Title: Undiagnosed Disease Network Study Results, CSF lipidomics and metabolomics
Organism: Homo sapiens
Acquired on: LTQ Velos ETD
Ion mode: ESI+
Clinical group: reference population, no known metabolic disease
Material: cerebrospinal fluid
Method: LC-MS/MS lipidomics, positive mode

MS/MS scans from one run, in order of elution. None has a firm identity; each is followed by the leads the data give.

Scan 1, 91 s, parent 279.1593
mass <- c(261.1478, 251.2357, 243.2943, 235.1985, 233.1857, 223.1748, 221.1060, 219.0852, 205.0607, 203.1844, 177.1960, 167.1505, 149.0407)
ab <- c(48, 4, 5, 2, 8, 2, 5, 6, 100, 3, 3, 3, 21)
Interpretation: Tentative composition C16H23O4+. Much of the strong signal is not assigned to this ion.

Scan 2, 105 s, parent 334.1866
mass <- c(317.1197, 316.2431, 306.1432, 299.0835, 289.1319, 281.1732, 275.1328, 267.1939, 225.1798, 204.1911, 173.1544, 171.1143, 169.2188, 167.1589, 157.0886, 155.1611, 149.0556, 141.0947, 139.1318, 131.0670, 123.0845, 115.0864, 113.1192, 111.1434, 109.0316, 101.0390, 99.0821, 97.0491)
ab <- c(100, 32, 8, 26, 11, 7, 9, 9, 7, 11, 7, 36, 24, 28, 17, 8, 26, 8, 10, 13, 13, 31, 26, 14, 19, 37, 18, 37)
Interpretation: Fragments with one fitting formula: 173.1544 C10H21O2+, 115.0864 C5H11N2O+, 101.0390 C8H5+.

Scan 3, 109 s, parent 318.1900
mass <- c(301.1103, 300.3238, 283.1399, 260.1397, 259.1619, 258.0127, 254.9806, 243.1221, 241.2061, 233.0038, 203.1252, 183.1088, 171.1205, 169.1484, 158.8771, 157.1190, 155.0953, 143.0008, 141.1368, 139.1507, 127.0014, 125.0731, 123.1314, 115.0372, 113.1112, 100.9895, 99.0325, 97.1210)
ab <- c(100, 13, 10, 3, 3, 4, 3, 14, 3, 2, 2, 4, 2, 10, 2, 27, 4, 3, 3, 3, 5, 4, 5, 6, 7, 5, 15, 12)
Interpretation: Ion formula C15H28NO6+; adduct and structure open. This scan alone may not settle the call. Much of the strong signal is not assigned to this ion.

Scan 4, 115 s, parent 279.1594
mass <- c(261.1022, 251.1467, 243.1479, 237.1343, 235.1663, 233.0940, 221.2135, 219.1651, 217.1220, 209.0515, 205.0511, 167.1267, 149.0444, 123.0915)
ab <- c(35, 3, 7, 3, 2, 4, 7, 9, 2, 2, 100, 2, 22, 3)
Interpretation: Tentative composition C16H23O4+. This scan alone may not settle the call. Much of the strong signal is not assigned to this ion.

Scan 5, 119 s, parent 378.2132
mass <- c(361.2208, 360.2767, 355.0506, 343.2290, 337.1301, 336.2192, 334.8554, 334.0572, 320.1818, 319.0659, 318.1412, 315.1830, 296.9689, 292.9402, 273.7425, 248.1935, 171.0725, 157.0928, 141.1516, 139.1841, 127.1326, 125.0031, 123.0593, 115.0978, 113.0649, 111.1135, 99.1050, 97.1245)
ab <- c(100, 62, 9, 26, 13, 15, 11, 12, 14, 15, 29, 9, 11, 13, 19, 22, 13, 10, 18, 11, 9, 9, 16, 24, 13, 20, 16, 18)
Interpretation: Tentative composition C17H32NO8+. This scan alone may not settle the call. Much of the strong signal is not assigned to this ion.

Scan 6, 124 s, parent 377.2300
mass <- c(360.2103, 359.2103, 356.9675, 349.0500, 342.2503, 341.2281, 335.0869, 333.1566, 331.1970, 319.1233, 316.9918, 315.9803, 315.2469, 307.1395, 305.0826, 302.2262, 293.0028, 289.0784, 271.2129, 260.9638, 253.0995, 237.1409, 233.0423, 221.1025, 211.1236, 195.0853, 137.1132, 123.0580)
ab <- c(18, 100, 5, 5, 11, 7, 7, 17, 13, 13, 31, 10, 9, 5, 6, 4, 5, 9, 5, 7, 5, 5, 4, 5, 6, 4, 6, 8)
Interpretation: Tentative composition C20H34NaO5+. This scan alone may not settle the call. Much of the strong signal is not assigned to this ion.

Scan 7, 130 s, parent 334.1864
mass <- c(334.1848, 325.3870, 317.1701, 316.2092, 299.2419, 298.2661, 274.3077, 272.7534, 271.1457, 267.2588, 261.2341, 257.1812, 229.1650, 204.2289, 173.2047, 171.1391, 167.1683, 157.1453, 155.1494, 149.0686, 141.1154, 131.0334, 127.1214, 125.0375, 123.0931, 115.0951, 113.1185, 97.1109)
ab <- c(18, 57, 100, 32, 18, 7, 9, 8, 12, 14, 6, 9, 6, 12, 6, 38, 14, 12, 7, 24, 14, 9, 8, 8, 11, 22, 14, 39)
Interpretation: Ion formula C15H28NO7+; adduct and structure open. This scan alone may not settle the call. Much of the strong signal is not assigned to this ion.

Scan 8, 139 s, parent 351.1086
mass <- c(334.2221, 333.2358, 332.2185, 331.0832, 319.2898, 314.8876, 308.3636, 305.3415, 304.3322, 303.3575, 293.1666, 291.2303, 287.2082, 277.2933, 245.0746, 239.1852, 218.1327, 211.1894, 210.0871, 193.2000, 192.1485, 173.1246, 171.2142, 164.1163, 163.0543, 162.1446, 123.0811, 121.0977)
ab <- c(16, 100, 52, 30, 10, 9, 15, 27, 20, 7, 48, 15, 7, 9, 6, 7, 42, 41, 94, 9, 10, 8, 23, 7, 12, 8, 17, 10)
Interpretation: Fragments with one fitting formula: 123.0811 C8H11O+, 121.0977 C4H13N2O2+.

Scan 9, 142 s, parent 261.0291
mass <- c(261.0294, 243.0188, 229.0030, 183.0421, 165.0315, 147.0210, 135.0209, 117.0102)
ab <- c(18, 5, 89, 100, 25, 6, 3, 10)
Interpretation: Reads as metal adduct ion. Confidence 0.72.

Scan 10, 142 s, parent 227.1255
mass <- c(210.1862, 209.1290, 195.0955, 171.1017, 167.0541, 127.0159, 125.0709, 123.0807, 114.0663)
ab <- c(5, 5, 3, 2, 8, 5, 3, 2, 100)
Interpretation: Possibly a dimer of the ion at 114.0663. Ranked ion formulas (unconfirmed): C8H15N6O2+, score 0.16. Fragments with one fitting formula: 114.0663 C4H8N3O+.

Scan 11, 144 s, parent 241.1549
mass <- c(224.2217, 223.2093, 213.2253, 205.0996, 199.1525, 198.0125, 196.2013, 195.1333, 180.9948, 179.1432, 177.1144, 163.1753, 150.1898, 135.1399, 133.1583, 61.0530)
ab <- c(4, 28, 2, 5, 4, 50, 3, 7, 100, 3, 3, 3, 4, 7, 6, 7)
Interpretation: Tentative composition C12H21N2O3+. This scan alone may not settle the call. Much of the strong signal is not assigned to this ion.

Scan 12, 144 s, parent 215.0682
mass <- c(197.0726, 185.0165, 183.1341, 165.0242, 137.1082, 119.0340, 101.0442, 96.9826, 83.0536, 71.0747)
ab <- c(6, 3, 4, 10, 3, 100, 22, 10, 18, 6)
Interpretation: Tentative composition C11H12NaO3+. This scan alone may not settle the call. Much of the strong signal is not assigned to this ion.

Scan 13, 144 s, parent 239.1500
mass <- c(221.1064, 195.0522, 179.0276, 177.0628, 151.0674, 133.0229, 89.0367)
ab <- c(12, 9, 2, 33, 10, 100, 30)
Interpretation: Ion formula C10H23O6+; adduct and structure open. This scan alone may not settle the call. Much of the strong signal is not assigned to this ion.

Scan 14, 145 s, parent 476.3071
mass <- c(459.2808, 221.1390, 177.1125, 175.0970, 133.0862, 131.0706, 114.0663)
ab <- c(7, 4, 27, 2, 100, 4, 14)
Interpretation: Likely decaethylene glycol, OCCOCCOCCOCCOCCOCCOCCOCCOCCOCCO (C20H42O11, [M+NH4]+). Likely class: Organooxygen compounds. Confidence 0.86.
Peaks: 459.2808 C20H43O11+ (NH3 lost) | 177.1125 C8H17O4+ (piece *CCOCCOCCOCCO) | 133.0862 C6H13O3+ (piece *CCOCCOCCO)
Candidates for C20H42O11 [M+NH4]+, with the chance of each: decaethylene glycol, OCCOCCOCCOCCOCCOCCOCCOCCOCCOCCO: 86% | something else: 14%

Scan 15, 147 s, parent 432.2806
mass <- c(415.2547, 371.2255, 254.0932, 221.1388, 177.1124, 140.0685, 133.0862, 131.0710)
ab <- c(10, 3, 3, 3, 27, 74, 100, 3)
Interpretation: Likely Nonaethylene glycol, OCCOCCOCCOCCOCCOCCOCCOCCOCCO (C18H38O10, [M+NH4]+). Likely class: Organooxygen compounds. Confidence 0.88.
Peaks: 415.2547 C18H39O10+ (NH3 lost) | 177.1124 C8H17O4+ (piece *CCOCCOCCOCCO) | 133.0862 C6H13O3+ (piece *CCOCCOCCO)
Candidates for C18H38O10 [M+NH4]+, with the chance of each: Nonaethylene glycol, OCCOCCOCCOCCOCCOCCOCCOCCOCCO: 88% | something else: 12%

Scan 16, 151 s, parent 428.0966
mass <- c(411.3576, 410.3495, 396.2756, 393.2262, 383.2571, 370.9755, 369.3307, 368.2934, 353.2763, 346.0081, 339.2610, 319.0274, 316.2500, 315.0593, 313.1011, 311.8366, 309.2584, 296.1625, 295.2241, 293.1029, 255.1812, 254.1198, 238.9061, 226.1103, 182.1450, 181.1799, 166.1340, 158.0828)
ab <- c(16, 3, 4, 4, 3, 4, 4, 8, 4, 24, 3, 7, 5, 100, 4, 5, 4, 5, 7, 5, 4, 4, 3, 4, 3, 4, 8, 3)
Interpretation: Tentative composition C21H23BrN3O2+. This scan alone may not settle the call. Confidence 0.73.
Peaks: 315.0593 C12H18BrN3O2+• | 166.1340 C9H16N3+

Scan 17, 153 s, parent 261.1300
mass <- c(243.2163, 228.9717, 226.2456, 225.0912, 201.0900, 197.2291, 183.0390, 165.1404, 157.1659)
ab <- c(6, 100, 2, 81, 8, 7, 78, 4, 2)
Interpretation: Tentative composition C10H22NaO6+. This ion alone may not settle the call. Much of the strong signal is not assigned to this ion.

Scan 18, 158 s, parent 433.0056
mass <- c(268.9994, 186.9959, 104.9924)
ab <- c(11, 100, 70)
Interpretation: Reads as salt cluster ion (C10H15O10Na6+). Confidence 0.87.

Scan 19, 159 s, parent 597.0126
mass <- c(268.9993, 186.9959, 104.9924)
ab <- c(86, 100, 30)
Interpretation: Reads as salt cluster ion (C14H21O14Na8+). Confidence 0.94.
